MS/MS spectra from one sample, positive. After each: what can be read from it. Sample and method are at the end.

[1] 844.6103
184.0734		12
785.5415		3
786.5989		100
Ion C48H88NNaO7P+, likely [M+Na]+ of C48H88NO7P; structure open. Class: Glycerophospholipids. Estimated probability 0.82. It comes off at 455 s.

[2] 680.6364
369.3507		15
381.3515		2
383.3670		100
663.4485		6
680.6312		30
Likely SE 28:1/18:2, CCCCCC=CCC=CCCCCCCCC(=O)OC1CCC2(C)C(=CCC3C2CCC2(C)C(C(C)CCC(C)C(C)C)CCC32)C1 or a close isomer (C46H78O2, [M+NH4]+). Class: Steroids and steroid derivatives. Estimated probability 0.81. It comes off at 655 s.
Possible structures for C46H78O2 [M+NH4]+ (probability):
  0.46 SE 28:1/18:2, CCCCCC=CCC=CCCCCCCCC(=O)OC1CCC2(C)C(=CCC3C2CCC2(C)C(C(C)CCC(C)C(C)C)CCC32)C1
  0.12 CCCCCC=CCC=CCCCCCCCC(=O)OC1CCC2(C)C(=CCC3(C)C2CCC2(C)C(C(C)CCCC(C)C)CCC23)C1
  0.04 CCCCCC=CCC=CCCCCCCCC(=O)OC1CCC2(C)C(=CCC3C2CCC2(C)C(C(C)CCCCC(C)C)CCC32)C1
  0.38 not listed
Assigned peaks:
  369.3507 = C27H45+
  383.3670 = C28H47+
  680.6312 = precursor

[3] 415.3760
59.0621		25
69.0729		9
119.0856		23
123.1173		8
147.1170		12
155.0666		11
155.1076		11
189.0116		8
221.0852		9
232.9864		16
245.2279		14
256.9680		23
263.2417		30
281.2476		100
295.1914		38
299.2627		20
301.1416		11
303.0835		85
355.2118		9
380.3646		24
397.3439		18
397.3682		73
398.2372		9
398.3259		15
Best ion formula, uncertain: C25H51O4+. It comes off at 174 s.

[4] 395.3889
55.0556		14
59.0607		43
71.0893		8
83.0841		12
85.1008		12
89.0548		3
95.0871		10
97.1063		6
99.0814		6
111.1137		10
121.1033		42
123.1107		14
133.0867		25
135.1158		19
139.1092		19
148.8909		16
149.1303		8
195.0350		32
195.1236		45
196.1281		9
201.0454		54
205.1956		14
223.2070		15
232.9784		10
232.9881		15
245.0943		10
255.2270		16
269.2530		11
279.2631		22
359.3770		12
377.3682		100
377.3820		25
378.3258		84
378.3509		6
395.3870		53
Best ion formula, uncertain: C26H51O2+. This scan alone may not settle the call. It comes off at 224 s.

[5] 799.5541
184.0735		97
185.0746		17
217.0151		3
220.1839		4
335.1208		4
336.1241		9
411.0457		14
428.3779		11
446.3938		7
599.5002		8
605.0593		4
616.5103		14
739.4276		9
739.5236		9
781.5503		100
Best ion formula, uncertain: C43H80N2O9P+. Estimated probability 0.56. It comes off at 307 s.
Assigned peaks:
  184.0735 = C5H15NO4P+
  336.1241 = C20H18NO4+
  739.5236 = C42H76O8P+ loss of CH4N2O
  781.5503 = C43H78N2O8P+ loss of H2O

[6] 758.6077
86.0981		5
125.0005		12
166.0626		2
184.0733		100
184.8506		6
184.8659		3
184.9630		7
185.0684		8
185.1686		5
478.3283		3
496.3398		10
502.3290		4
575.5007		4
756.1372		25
Best ion formula, uncertain: C42H85N3O6P+. Estimated probability 0.81. It comes off at 393 s.
Assigned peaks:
  125.0005 = C2H6O4P+
  185.0684 = C4H14N2O4P+
  502.3290 = C26H49NO6P+

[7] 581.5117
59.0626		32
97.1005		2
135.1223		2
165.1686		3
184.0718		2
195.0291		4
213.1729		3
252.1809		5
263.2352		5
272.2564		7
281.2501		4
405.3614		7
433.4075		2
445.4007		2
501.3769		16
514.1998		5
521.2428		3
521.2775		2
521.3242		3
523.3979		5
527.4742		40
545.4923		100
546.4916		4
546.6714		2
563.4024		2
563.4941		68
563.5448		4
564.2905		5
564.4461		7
Best ion formula, uncertain: C36H69O5+. It comes off at 220 s.

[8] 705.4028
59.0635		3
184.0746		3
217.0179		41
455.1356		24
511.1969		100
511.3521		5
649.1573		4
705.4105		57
Tentative formulas, best first: C33H62NaO14+, score 0.19. It comes off at 135 s.

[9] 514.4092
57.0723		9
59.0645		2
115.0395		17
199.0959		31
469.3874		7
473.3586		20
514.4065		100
Mass differences fit CH3NO to 469.3874. Low-mass fragments fit 115.0395 C5H7O3+. It comes off at 339 s.

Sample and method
Organism or sample type: Homo sapiens
Study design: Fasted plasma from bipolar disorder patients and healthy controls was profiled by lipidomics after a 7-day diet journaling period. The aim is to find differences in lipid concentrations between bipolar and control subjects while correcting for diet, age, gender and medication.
Material: fasted plasma
Method: positive mode QTOF
Clinical group: bipolar disorder (type I)
Data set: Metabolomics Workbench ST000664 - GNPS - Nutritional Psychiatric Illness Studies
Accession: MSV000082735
